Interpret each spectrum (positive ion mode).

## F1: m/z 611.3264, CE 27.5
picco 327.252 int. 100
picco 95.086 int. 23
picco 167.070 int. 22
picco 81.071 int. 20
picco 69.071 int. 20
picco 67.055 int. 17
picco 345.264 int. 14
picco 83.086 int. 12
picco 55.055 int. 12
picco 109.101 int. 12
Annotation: Ranked ion formulas (unconfirmed): C28H51O14+ (77% of fragment height). Top candidate: [M+H]+ of C28H50O14. If C28H51O14+: fragment formulas: 345.264 C19H37O5+, 327.252 C19H35O4+, 167.070 C9H11O3+, 109.101 C8H13+, 95.086 C7H11+, 83.086 C6H11+, 81.071 C6H9+, 69.071 C5H9+, 67.055 C5H7+, 55.055 C4H7+. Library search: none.

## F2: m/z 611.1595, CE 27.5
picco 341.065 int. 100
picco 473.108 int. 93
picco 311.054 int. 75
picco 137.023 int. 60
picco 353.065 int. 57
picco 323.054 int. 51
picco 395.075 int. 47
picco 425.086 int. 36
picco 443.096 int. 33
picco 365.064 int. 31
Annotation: Ion formula C27H31O16+; adduct and structure open.

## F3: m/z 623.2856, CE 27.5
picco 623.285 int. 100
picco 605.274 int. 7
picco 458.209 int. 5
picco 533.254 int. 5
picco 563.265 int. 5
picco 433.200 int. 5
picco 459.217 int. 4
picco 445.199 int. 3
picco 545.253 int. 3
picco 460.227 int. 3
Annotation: Best ion formula, uncertain: C36H39N4O6+. Confidence 0.63.
Annotated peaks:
  433.200 = C25H27N3O4+•
  445.199 = C26H27N3O4+•
  458.209 = C27H28N3O4+
  459.217 = C29H31O5+
  460.227 = C32H30NO2+
  533.254 = C33H33N4O3+ (loss of C3H6O3)
  545.253 = C31H35N3O6+•
  563.265 = C34H35N4O4+ (loss of C2H4O2)
  623.285 = C36H39N4O6+ precursor

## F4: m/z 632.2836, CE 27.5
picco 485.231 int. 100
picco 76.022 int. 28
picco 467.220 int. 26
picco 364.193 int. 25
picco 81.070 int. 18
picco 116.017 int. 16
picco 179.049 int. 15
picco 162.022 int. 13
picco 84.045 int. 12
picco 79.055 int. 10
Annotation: Small ions: 84.045 C4H6NO+, 81.070 C6H9+, 79.055 C6H7+. No confident formula. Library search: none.

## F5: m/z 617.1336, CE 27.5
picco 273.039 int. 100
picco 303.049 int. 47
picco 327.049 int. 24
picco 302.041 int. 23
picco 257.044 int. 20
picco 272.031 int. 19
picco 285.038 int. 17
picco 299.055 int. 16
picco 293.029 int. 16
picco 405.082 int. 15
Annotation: Mass differences fit C12H20O10 to 293.029. No confident formula. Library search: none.

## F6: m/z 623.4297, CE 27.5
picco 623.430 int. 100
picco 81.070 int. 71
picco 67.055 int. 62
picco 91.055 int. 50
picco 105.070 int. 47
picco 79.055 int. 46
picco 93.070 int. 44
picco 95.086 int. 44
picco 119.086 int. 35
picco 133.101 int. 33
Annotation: Best ion formula, uncertain: C39H59O6+. Confidence 0.79.
Annotated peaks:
  67.055 = C5H7+
  79.055 = C6H7+
  81.070 = C6H9+
  91.055 = C7H7+
  93.070 = C7H9+
  95.086 = C7H11+
  105.070 = C8H9+
  119.086 = C9H11+
  133.101 = C10H13+
  623.430 = C39H59O6+ precursor

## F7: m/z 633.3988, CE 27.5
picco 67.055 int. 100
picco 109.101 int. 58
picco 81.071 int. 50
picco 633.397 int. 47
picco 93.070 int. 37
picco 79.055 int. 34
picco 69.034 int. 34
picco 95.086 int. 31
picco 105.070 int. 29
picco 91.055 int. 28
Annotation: Small ions: 109.101 C8H13+, 105.070 C8H9+, 95.086 C7H11+, 93.070 C7H9+, 91.055 C7H7+, 81.071 C6H9+, 79.055 C6H7+. Possible markers: 91.055 (benzyl or tropylium). No confident formula. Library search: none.

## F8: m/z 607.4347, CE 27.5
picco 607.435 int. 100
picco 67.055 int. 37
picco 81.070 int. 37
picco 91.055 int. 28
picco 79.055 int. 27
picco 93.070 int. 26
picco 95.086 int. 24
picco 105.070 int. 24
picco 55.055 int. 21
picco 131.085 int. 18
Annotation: Small ions: 131.085 C10H11+, 105.070 C8H9+, 95.086 C7H11+, 93.070 C7H9+, 91.055 C7H7+, 81.070 C6H9+, 79.055 C6H7+. Possible markers: 91.055 (benzyl or tropylium). No confident formula. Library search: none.

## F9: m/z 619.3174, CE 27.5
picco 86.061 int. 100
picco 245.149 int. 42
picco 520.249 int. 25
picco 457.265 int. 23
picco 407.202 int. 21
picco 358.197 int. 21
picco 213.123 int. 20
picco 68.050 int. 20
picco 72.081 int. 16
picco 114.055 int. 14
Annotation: Mass differences fit C6H10O5 to 457.265. Small ions: 114.055 C5H8NO2+, 86.061 C4H8NO+, 72.081 C4H10N+. No confident formula. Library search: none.

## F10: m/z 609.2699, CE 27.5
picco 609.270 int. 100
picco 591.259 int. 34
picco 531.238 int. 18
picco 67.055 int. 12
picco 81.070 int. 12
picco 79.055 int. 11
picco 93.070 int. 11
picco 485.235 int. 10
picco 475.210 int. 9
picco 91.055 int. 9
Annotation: Best ion formula, uncertain: C35H37N4O6+. Confidence 0.59.
Annotated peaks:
  67.055 = C5H7+
  79.055 = C6H7+
  81.070 = C6H9+
  91.055 = C7H7+
  93.070 = C7H9+
  475.210 = C27H29N3O5+•
  531.238 = C33H31N4O3+ (loss of C2H6O3)
  591.259 = C35H35N4O5+ (loss of H2O)
  609.270 = C35H37N4O6+ precursor

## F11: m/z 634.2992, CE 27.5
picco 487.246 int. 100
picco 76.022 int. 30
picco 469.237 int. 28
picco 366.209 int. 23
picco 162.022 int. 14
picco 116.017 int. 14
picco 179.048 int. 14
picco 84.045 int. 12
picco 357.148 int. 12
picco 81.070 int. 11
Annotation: Small ions: 84.045 C4H6NO+, 81.070 C6H9+. No confident formula. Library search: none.

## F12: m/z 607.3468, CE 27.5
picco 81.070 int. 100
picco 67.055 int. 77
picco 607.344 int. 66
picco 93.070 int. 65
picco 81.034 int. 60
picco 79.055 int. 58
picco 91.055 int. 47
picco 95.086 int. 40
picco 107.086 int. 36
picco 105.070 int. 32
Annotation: Small ions: 107.086 C8H11+, 105.070 C8H9+, 95.086 C7H11+, 93.070 C7H9+, 91.055 C7H7+, 81.070 C6H9+, 81.034 C5H5O+, 79.055 C6H7+. Possible markers: 91.055 (benzyl or tropylium). No confident formula. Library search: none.

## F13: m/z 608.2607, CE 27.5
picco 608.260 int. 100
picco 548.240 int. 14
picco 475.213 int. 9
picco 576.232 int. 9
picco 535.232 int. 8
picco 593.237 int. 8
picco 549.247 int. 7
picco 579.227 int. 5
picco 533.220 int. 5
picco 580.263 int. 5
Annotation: Mass differences fit C2H4O2 to 548.240. No confident formula. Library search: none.

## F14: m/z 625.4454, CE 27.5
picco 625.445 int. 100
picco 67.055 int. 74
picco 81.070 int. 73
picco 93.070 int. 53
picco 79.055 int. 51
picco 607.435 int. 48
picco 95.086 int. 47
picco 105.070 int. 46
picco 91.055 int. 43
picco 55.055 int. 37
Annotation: Best ion formula, uncertain: C39H61O6+. Confidence 0.81.
Annotated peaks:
  55.055 = C4H7+
  67.055 = C5H7+
  79.055 = C6H7+
  81.070 = C6H9+
  91.055 = C7H7+
  93.070 = C7H9+
  95.086 = C7H11+
  105.070 = C8H9+
  607.435 = C39H59O5+ (loss of H2O)
  625.445 = C39H61O6+ precursor

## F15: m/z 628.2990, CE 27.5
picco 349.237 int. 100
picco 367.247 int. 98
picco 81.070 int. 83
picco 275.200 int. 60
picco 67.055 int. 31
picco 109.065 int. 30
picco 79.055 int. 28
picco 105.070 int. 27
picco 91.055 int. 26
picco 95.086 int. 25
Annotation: Small ions: 109.065 C7H9O+, 105.070 C8H9+, 95.086 C7H11+, 91.055 C7H7+, 81.070 C6H9+, 79.055 C6H7+. Possible markers: 91.055 (benzyl or tropylium). No confident formula. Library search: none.

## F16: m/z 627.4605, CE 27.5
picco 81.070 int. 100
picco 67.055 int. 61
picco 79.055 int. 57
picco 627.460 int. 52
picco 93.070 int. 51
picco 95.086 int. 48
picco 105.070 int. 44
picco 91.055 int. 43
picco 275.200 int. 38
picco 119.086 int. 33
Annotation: Best ion formula, uncertain: C39H63O6+.
Annotated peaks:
  67.055 = C5H7+
  79.055 = C6H7+
  81.070 = C6H9+
  91.055 = C7H7+
  93.070 = C7H9+
  95.086 = C7H11+
  105.070 = C8H9+
  119.086 = C9H11+
  275.200 = C18H27O2+
  627.460 = C39H63O6+ precursor

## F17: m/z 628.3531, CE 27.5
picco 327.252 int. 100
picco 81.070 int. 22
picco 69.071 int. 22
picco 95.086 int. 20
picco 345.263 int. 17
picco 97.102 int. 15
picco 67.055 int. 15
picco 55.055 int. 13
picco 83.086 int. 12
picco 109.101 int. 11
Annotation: Ranked ion formulas (unconfirmed): C28H54NO14+ (84% of fragment height). Top candidate: [M+NH4]+ of C28H50O14. If C28H54NO14+: fragments: 345.263 C19H37O5+, 327.252 C19H35O4+, 109.101 C8H13+, 97.102 C7H13+, 95.086 C7H11+, 83.086 C6H11+, 81.070 C6H9+, 69.071 C5H9+, 67.055 C5H7+, 55.055 C4H7+. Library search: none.

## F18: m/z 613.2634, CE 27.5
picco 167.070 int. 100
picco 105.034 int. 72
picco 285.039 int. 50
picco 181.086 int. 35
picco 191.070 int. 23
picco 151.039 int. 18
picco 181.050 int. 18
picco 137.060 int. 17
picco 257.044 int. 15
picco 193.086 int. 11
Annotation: Best ion formula, uncertain: C33H41O11+. Confidence 0.72.
Annotated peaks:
  105.034 = C7H5O+
  137.060 = C8H9O2+
  151.039 = C8H7O3+
  167.070 = C9H11O3+
  181.050 = C9H9O4+
  181.086 = C10H13O3+
  191.070 = C11H11O3+
  193.086 = C11H13O3+
  257.044 = C14H9O5+
  285.039 = C15H9O6+

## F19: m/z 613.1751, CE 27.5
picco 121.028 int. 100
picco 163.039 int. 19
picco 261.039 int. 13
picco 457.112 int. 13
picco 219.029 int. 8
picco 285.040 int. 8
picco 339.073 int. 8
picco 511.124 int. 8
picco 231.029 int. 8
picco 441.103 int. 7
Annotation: [M+H]+ of C27H32O16; a weak lead is O=C(CC(=O)c1c(O)c(C2OC(CO)C(O)C(O)C2O)c(O)c(C2OC(CO)C(O)C(O)C2O)c1O)c1ccc(O)cc1 or something close to it. Confidence 0.51.
Annotated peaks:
  121.028 = C7H5O2+
  163.039 = C9H7O3+
  219.029 = C11H7O5+
  231.029 = C12H7O5+
  261.039 = C13H9O6+
  285.040 = C15H9O6+
  339.073 = C15H15O9+
  441.103 = C19H21O12+
  511.124 = C26H23O11+
Possible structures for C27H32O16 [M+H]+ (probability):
  O=C(CC(=O)c1c(O)c(C2OC(CO)C(O)C(O)C2O)c(O)c(C2OC(CO)C(O)C(O)C2O)c1O)c1ccc(O)cc1: 38%
  O=C1CC(O)(c2ccc(O)cc2)Oc2c1c(O)c(C1OC(CO)C(O)C(O)C1O)c(O)c2C1OC(CO)C(O)C(O)C1O: 13%
  other: 49%

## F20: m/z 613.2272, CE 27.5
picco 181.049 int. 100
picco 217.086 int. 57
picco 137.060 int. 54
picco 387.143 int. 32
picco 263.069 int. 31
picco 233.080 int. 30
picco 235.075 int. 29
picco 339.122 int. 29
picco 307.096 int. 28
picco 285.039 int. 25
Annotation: Likely formula C32H36O12 ([M+H]+, ion C32H37O12+). Class: Furanoid lignans. Confidence 0.87.
Annotated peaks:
  137.060 = C8H9O2+
  181.049 = C9H9O4+
  217.086 = C13H13O3+
  235.075 = C16H11O2+
  285.039 = C15H9O6+
  307.096 = C19H15O4+
  339.122 = C20H19O5+
  387.143 = C21H23O7+

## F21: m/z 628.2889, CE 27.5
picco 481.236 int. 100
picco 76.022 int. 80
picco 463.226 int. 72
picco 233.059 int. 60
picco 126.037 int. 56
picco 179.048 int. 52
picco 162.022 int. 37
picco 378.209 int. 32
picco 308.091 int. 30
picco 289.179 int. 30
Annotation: No confident formula. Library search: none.

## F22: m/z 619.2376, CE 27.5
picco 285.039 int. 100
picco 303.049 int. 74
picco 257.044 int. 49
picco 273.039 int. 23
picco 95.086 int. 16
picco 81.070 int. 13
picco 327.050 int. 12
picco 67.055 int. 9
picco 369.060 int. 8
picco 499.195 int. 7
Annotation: Best ion formula, uncertain: C31H39O13+. Confidence 0.86.
Annotated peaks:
  67.055 = C5H7+
  81.070 = C6H9+
  95.086 = C7H11+
  257.044 = C14H9O5+
  273.039 = C14H9O6+
  285.039 = C15H9O6+
  303.049 = C15H11O7+
  327.050 = C17H11O7+
  369.060 = C19H13O8+

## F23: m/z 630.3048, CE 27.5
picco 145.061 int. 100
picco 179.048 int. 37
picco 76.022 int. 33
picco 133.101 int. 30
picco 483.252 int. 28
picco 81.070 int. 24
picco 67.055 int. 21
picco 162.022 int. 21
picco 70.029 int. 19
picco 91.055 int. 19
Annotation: Small ions: 145.061 C5H9N2O3+, 133.101 C10H13+, 91.055 C7H7+, 81.070 C6H9+. Possible markers: 91.055 (benzyl or tropylium). No confident formula. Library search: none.

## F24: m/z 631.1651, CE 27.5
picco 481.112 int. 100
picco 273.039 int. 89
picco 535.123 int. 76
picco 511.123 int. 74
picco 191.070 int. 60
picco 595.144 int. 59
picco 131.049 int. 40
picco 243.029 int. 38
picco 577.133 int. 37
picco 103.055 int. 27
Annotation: Likely formula C30H30O15 ([M+H]+, ion C30H31O15+). Confidence 0.75.
Annotated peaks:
  103.055 = C8H7+
  131.049 = C9H7O+
  191.070 = C11H11O3+
  243.029 = C13H7O5+
  273.039 = C14H9O6+
  481.112 = C25H21O10+
  511.123 = C26H23O11+
  535.123 = C28H23O11+ (loss of C2H8O4)
  577.133 = C30H25O12+ (loss of 3 H2O)
  595.144 = C30H27O13+ (loss of 2 H2O)

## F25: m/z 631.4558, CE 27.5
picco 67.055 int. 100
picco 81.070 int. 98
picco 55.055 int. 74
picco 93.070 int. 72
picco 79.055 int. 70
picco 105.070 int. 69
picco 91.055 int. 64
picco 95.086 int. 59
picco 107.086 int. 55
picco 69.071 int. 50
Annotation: Small ions: 107.086 C8H11+, 105.070 C8H9+, 95.086 C7H11+, 93.070 C7H9+, 91.055 C7H7+, 81.070 C6H9+, 79.055 C6H7+. Possible markers: 91.055 (benzyl or tropylium). No confident formula. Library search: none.

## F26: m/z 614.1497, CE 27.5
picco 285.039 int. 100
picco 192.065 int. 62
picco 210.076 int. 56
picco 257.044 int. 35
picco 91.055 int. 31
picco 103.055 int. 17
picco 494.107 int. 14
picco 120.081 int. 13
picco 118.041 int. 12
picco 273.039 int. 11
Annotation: Ranked ion formulas (unconfirmed): C29H28NO14+ (97% of fragment height). Top candidate: [M+NH4]+ of C29H24O14. If C29H28NO14+: peaks explained: 494.107 C25H20NO10+, 285.039 C15H9O6+, 273.039 C14H9O6+, 257.044 C14H9O5+, 210.076 C10H12NO4+, 192.065 C10H10NO3+, 103.055 C8H7+, 91.055 C7H7+. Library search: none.

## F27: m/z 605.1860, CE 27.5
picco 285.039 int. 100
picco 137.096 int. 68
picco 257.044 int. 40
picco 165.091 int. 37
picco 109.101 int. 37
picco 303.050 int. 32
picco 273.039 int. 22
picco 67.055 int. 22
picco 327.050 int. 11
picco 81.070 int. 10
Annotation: Best ion formula, uncertain: C29H33O14+. Confidence 0.83.
Annotated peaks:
  67.055 = C5H7+
  81.070 = C6H9+
  109.101 = C8H13+
  137.096 = C9H13O+
  165.091 = C10H13O2+
  257.044 = C14H9O5+
  273.039 = C14H9O6+
  285.039 = C15H9O6+
  303.050 = C15H11O7+
  327.050 = C17H11O7+

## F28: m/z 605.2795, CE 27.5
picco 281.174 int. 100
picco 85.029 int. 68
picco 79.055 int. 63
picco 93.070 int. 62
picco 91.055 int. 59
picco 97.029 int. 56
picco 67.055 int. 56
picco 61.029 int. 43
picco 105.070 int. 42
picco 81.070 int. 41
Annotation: Likely formula C28H44O14 ([M+H]+, ion C28H45O14+). Confidence 0.76.
Annotated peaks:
  61.029 = C2H5O2+
  67.055 = C5H7+
  79.055 = C6H7+
  81.070 = C6H9+
  85.029 = C4H5O2+
  91.055 = C7H7+
  93.070 = C7H9+
  97.029 = C5H5O2+
  105.070 = C8H9+
  281.174 = C16H25O4+

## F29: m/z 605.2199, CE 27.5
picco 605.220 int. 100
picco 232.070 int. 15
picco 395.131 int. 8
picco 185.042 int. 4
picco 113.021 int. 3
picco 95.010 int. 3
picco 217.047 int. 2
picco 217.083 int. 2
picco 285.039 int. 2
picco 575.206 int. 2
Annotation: [M+Na]+ of C28H38O13; a weak lead is COc1cc(C=CCO)cc(OC)c1OC(C)C(O)c1cc(OC)c(OC2OC(CO)C(O)C(O)C2O)c(OC)c1 or something close to it. Confidence 0.51.
Annotated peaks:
  95.010 = C3H4NaO2+
  113.021 = C3H6NaO3+
  185.042 = C6H10NaO5+
  217.047 = C10H10NaO4+
  217.083 = C11H14NaO3+
  232.070 = C11H13NaO4+•
  285.039 = C15H9O6+
  395.131 = C17H24NaO9+
  605.220 = C28H38NaO13+ precursor
Possible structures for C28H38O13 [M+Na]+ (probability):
  COc1cc(C(OC2OC(CO)C(O)C(O)C2O)C(C)Oc2c(OC)cc(C=CCO)cc2OC)cc(OC)c1O (in silico): 4%
  COc1cc(CC(COC2OC(CO)C(O)C(O)C2O)Oc2c(OC)cc(C=CCO)cc2OC)cc(OC)c1O (in silico): 3%
  COc1cc(C=CCO)cc(OC)c1OC(C)C(O)c1cc(OC)c(OC2OC(CO)C(O)C(O)C2O)c(OC)c1: 3%
  other: 90%

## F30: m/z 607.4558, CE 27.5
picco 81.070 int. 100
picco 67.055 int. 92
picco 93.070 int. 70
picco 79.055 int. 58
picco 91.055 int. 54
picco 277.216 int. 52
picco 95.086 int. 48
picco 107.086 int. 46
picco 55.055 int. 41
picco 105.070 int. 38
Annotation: Small ions: 107.086 C8H11+, 105.070 C8H9+, 95.086 C7H11+, 93.070 C7H9+, 91.055 C7H7+, 81.070 C6H9+, 79.055 C6H7+. Possible markers: 91.055 (benzyl or tropylium). No confident formula. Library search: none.

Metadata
Source given for the study: Bombax ceiba
Instrument: Q Exactive
Data set: Reference metabolome of Bombax ceiba, several tissues, redundant spectra removed
